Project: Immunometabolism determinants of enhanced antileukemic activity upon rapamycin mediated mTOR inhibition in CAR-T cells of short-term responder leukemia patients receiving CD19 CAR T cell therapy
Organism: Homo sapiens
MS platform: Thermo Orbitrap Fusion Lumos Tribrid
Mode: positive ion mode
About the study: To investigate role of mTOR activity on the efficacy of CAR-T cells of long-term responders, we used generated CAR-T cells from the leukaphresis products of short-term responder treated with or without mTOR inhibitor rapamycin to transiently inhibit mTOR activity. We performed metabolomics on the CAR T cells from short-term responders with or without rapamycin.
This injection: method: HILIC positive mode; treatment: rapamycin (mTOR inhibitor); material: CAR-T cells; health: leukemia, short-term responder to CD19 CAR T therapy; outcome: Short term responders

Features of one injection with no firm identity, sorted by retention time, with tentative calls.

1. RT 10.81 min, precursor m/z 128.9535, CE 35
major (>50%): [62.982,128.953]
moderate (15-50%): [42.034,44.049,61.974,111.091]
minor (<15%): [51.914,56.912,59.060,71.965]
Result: Formula: undetermined. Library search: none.

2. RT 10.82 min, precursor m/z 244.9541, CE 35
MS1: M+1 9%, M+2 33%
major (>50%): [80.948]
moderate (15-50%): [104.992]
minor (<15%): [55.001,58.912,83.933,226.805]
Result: Likely inorganic or metal-containing ion.

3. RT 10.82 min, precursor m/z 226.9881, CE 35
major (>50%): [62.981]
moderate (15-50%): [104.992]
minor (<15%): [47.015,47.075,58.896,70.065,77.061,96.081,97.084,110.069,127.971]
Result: Reads as salt cluster ion (C4H7O5Na4+).

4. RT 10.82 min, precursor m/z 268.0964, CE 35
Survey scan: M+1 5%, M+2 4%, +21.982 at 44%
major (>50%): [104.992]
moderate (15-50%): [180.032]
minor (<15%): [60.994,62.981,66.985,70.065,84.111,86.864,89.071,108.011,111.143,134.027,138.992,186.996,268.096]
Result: Small ions: 89.071 C3H9N2O+, 70.065 C4H8N+. Formula: undetermined. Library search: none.

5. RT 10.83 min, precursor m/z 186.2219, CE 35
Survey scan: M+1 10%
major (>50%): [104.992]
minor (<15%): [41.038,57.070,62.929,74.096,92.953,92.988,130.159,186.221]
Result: Tentative composition C12H28N+. Much of the strong signal is not assigned to this ion.

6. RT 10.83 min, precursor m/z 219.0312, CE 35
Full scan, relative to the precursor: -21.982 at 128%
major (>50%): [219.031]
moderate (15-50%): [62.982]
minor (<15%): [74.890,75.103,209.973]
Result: Likely inorganic or metal-containing ion.

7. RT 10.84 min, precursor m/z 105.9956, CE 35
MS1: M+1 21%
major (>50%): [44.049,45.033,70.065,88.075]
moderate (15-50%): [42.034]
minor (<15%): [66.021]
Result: Small ions: 42.034 C2H4N+. Formula: undetermined. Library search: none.

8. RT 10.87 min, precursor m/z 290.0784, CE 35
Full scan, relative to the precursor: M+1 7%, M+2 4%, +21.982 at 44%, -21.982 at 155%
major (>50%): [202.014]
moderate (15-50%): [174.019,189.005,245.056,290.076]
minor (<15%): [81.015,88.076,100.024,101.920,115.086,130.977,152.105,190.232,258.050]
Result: Mass differences fit CH3NO to 245.056. Small ions: 115.086 C5H11N2O+, 88.076 C4H10NO+. Formula: undetermined. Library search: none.

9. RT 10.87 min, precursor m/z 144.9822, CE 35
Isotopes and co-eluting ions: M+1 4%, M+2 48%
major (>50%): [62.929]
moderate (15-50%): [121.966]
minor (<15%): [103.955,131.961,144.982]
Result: Likely inorganic or metal-containing ion.

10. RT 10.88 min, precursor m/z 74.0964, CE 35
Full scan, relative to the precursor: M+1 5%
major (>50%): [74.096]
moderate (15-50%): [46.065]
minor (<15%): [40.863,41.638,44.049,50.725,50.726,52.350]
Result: Ion formula C4H12N+; adduct and structure open. Likely class: Organonitrogen compounds. This scan alone may not settle the call.
Annotated peaks: 74.096 = C4H12N+ precursor | 46.065 = C2H8N+ (C2H4 lost) | 44.049 = C2H6N+ (C2H6 lost)

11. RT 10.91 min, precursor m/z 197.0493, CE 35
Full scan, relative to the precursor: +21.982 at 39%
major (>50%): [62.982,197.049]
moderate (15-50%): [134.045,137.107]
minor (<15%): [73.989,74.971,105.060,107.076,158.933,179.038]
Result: Mass differences fit H2O to 179.038. Formula: undetermined. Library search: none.

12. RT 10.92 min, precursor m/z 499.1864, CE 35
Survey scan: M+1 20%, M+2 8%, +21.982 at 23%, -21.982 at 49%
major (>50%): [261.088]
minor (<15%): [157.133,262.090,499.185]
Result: Tentative composition C16H36N4NaO8S2+.

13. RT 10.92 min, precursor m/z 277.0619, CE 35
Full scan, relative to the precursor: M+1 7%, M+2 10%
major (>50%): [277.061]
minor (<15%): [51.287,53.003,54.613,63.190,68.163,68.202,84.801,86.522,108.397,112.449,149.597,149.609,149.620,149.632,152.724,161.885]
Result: Ion formula C8H18KN2O4S+; adduct and structure open. This ion alone may not settle the call.

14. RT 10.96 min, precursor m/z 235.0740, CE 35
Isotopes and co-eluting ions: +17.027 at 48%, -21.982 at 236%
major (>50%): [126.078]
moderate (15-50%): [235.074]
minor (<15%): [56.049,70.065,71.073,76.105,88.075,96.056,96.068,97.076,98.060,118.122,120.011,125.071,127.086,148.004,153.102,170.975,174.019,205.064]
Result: Small ions: 127.086 C6H11N2O+, 125.071 C6H9N2O+, 98.060 C5H8NO+, 88.075 C4H10NO+. Formula: undetermined. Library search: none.

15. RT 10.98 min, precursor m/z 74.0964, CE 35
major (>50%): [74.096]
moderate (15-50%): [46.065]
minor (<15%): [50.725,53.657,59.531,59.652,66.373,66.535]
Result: Ion formula C4H12N+; adduct and structure open. Likely class: Organonitrogen compounds. This scan alone may not settle the call.
Annotated peaks: 74.096 = C4H12N+ precursor | 46.065 = C2H8N+ (C2H4 lost)
